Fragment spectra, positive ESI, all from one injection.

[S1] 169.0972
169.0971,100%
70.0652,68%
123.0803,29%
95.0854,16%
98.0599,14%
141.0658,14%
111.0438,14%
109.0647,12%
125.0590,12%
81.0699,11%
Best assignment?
Fragments: 98.0599 C5H8NO+, 95.0854 C7H11+, 70.0652 C4H8N+. [M+H]+ of C8H12N2O2; best candidate, uncertain: Cyclo(-Ala-Pro), CC1N=C(O)C2CCCN2C1=O. Retention 150 s.
Structure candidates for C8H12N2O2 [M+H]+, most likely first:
- Cyclo(-Ala-Pro), CC1N=C(O)C2CCCN2C1=O (0.56)
- not listed (0.44)

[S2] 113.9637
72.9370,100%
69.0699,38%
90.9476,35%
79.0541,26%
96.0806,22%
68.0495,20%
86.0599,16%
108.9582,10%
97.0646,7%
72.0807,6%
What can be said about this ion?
Reads as iron adduct ion (FeC2H4NO+). Retention 151 s.

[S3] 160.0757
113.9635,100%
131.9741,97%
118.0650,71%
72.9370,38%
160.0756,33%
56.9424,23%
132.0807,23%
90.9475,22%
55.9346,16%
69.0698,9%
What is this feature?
[M+H]+ of C10H9NO, probably Indole-3-acetaldehyde, O=CCc1c[nH]c2ccccc12. Much of the strong signal is not assigned to this ion. Retention 151 s.

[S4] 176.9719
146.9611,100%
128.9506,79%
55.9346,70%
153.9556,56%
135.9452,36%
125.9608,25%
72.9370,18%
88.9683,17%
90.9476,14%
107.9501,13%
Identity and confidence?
Reads as inorganic or metal-containing ion. Retention 152 s.

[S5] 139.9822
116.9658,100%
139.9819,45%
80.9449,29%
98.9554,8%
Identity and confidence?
Reads as inorganic or metal-containing ion. Retention 152 s.

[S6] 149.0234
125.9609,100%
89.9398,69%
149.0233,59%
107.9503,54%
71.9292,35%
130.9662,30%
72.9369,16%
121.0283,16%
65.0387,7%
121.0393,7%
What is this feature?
Reads as inorganic or metal-containing ion. Retention 152 s.

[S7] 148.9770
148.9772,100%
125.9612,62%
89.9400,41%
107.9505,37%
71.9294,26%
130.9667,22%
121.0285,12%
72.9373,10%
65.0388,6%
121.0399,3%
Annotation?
Reads as inorganic or metal-containing ion. Retention 153 s.

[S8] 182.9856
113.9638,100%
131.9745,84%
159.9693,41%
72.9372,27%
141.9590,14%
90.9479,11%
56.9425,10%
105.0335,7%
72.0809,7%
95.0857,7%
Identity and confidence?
Reads as inorganic or metal-containing ion. Retention 153 s.

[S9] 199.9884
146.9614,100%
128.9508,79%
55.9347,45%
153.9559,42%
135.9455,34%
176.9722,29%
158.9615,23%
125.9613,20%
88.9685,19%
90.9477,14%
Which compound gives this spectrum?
Reads as inorganic or metal-containing ion. Retention 153 s.

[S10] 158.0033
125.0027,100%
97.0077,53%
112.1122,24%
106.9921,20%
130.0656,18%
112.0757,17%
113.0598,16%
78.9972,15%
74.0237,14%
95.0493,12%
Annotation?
Unknown. Retention 153 s.

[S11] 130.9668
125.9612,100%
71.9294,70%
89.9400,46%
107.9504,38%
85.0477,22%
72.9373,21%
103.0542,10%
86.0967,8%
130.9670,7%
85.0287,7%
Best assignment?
Reads as inorganic or metal-containing ion. Retention 154 s.

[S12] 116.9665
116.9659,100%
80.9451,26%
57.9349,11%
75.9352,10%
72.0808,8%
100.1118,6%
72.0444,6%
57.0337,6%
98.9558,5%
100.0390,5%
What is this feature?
Reads as inorganic or metal-containing ion. This scan alone may not settle the call. Retention 154 s.

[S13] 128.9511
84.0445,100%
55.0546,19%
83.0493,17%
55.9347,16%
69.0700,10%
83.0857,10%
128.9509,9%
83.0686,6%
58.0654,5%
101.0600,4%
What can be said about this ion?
Best ion formula, uncertain: C2H3Cl2O2+. This scan alone may not settle the call. Much of the strong signal is not assigned to this ion. Retention 154 s.

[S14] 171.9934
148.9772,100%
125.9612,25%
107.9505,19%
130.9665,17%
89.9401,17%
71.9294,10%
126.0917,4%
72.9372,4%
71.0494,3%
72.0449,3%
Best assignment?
Reads as inorganic or metal-containing ion. Retention 155 s.

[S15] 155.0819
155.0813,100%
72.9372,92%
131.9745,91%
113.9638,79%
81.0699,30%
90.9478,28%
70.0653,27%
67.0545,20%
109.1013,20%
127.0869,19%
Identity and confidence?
Fragment formulas: 127.0869 C6H11N2O+, 81.0699 C6H9+, 70.0653 C4H8N+, 67.0545 C5H7+. Likely formula C7H10N2O2 ([M+H]+, ion C7H11N2O2+). Much of the strong signal is not assigned to this ion. Retention 155 s.

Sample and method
MS platform: Q Exactive
Study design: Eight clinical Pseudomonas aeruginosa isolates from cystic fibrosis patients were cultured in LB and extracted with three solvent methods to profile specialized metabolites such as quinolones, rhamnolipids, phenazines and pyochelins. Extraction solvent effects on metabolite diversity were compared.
Run details: run type: blank
Study: P aeruginosa specialized metabolome
Tags: cystic fibrosis, pseudomonas
